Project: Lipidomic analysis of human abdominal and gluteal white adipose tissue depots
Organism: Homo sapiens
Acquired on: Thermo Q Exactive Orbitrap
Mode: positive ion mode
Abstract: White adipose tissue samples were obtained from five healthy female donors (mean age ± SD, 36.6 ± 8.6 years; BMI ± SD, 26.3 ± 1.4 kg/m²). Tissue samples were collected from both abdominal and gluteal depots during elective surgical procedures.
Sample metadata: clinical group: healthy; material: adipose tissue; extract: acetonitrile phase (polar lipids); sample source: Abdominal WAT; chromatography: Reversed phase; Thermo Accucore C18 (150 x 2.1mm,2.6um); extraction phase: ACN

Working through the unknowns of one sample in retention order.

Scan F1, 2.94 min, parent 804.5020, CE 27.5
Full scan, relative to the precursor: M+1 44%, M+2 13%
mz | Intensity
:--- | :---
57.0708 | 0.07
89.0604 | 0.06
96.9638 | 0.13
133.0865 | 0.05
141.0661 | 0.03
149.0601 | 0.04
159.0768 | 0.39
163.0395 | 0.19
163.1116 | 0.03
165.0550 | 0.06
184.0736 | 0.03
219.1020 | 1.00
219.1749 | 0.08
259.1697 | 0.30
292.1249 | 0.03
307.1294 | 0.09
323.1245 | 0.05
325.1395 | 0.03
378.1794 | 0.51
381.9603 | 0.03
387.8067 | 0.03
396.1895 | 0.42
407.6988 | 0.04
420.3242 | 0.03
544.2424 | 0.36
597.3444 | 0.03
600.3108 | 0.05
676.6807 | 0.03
Small ions: 159.0768 C6H11N2O3+, 133.0865 C6H13O3+, 89.0604 C4H9O2+. No confident formula. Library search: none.

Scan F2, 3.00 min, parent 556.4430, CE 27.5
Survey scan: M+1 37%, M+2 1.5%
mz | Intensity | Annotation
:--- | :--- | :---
57.0708 | 0.25 | C4H9+
61.0657 | 0.03 | 
69.0706 | 0.04 | C5H9+
71.0863 | 0.32 | C5H11+
73.0657 | 0.08 | C4H9O+
83.0862 | 0.03 | 
85.1019 | 0.30 | C6H13+
87.0447 | 0.07 | C4H7O2+
87.0811 | 0.05 | C5H11O+
89.0604 | 1.00 | C4H9O2+
91.0760 | 0.03 | 
96.9652 | 0.08 | 
97.1018 | 0.04 | C7H13+
99.1175 | 0.07 | C7H15+
107.0708 | 0.10 | C4H11O3+
111.1174 | 0.03 | 
113.1330 | 0.02 | 
117.0915 | 0.05 | C6H13O2+
121.1227 | 0.04 | 
130.0867 | 0.03 | 
133.0863 | 0.76 | C6H13O3+
149.1175 | 0.19 | C7H17O3+
164.9210 | 0.02 | 
169.1954 | 0.03 | 
177.1123 | 0.22 | C8H17O4+
257.2480 | 0.03 | 
294.8784 | 0.05 | 
358.1509 | 0.03 | 
[M+NH4]+ of C28H58O9; probably Octaethylene glycol monododecyl ether, CCCCCCCCCCCCOCCOCCOCCOCCOCCOCCOCCOCCO or a near isomer. Class: Organooxygen compounds. Estimated probability 0.72.
Candidates for C28H58O9 [M+NH4]+, with the chance of each: Octaethylene glycol monododecyl ether, CCCCCCCCCCCCOCCOCCOCCOCCOCCOCCOCCOCCO: 72% | other: 28%

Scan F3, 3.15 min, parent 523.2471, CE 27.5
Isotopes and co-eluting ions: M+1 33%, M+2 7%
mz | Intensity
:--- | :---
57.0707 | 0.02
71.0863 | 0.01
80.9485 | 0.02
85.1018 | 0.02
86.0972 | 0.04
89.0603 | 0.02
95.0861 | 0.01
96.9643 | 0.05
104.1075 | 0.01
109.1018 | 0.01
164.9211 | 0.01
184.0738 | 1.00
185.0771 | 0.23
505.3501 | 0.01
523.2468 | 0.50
Tentative formulas, best first: C26H39N2O7S+ (81% of fragment height). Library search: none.
